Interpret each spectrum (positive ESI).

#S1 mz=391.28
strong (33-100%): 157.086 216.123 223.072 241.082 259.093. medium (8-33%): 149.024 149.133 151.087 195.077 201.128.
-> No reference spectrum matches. No formula scored well. By mass alone: 149.133 C11H17+. It comes off at 37.8 min.

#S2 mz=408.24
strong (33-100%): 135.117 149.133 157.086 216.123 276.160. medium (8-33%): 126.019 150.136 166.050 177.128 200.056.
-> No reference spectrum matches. No formula scored well. By mass alone: 149.133 C11H17+, 126.019 C5H4NO3+. It comes off at 37.8 min.

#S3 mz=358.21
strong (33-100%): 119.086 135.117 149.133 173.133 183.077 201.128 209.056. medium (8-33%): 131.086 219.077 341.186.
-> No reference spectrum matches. No formula scored well. By mass alone: 149.133 C11H17+, 131.086 C10H11+, 119.086 C9H11+. It comes off at 38.0 min.

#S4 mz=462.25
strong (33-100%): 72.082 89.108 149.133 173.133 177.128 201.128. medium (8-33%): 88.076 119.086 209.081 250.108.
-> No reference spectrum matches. No formula scored well. By mass alone: 149.133 C11H17+, 119.086 C9H11+, 89.108 C4H13N2+, 88.076 C4H10NO+, 72.082 C4H10N+. It comes off at 38.3 min.

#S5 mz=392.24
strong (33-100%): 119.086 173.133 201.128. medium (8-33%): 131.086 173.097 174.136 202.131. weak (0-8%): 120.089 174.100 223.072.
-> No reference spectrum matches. No formula scored well. By mass alone: 131.086 C10H11+, 119.086 C9H11+. It comes off at 38.2 min.

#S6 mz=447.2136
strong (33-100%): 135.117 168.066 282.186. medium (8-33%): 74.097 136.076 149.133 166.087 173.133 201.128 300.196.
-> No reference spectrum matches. No formula scored well. By mass alone: 149.133 C11H17+, 74.097 C4H12N+. It comes off at 37.8 min.

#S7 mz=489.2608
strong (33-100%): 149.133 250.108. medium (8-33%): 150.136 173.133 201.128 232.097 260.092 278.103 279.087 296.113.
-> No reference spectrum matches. No formula scored well. By mass alone: 149.133 C11H17+. It comes off at 37.8 min.

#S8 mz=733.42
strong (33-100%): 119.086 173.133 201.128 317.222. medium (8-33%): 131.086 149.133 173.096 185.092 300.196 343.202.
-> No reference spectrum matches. No formula scored well. By mass alone: 149.133 C11H17+, 131.086 C10H11+, 119.086 C9H11+. It comes off at 38.1 min.

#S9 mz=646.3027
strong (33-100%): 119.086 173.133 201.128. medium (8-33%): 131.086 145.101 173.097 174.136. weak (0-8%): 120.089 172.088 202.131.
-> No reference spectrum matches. No formula scored well. By mass alone: 145.101 C11H13+, 131.086 C10H11+, 119.086 C9H11+. It comes off at 37.7 min.

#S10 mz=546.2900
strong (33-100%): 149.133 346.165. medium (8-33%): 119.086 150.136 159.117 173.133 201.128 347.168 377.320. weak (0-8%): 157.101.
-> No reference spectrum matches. No formula scored well. By mass alone: 159.117 C12H15+, 157.101 C12H13+, 149.133 C11H17+, 119.086 C9H11+. It comes off at 37.8 min.

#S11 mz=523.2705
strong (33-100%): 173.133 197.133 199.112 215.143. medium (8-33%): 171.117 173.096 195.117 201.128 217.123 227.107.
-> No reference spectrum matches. No formula scored well. By mass alone: 171.117 C13H15+. It comes off at 37.9 min.

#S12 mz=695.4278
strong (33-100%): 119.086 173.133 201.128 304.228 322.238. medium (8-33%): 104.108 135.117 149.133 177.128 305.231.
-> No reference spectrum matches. No formula scored well. By mass alone: 149.133 C11H17+, 119.086 C9H11+, 104.108 C5H14NO+. Possible markers: 104.108 (choline). It comes off at 38.2 min.

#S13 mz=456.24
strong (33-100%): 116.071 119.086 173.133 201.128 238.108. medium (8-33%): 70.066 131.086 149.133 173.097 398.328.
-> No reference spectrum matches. No formula scored well. By mass alone: 149.133 C11H17+, 131.086 C10H11+, 119.086 C9H11+, 116.071 C5H10NO2+, 70.066 C4H8N+. Possible markers: 70.066 (proline immonium). It comes off at 37.9 min.

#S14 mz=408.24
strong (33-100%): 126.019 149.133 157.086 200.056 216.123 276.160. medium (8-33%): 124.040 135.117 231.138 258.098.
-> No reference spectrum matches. No formula scored well. By mass alone: 149.133 C11H17+, 126.019 C5H4NO3+, 124.040 C6H6NO2+. It comes off at 38.3 min.

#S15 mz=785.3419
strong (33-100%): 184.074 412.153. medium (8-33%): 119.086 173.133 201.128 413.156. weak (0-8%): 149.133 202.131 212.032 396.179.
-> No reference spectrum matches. No formula scored well. By mass alone: 119.086 C9H11+. It comes off at 38.2 min.

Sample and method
Organism or sample type: Aspergillus aculeatus
Instrument: Q Exactive
Dataset: FAC-MS A terreus
MassIVE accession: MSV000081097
